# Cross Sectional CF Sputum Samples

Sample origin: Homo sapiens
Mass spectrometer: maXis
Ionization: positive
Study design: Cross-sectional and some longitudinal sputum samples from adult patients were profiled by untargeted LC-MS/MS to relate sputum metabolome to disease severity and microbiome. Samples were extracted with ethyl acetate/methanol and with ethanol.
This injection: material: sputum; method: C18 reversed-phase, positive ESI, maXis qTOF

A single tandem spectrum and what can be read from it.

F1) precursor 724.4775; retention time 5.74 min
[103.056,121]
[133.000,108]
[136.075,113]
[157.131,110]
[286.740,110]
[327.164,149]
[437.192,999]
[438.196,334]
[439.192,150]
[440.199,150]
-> No confident formula. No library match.
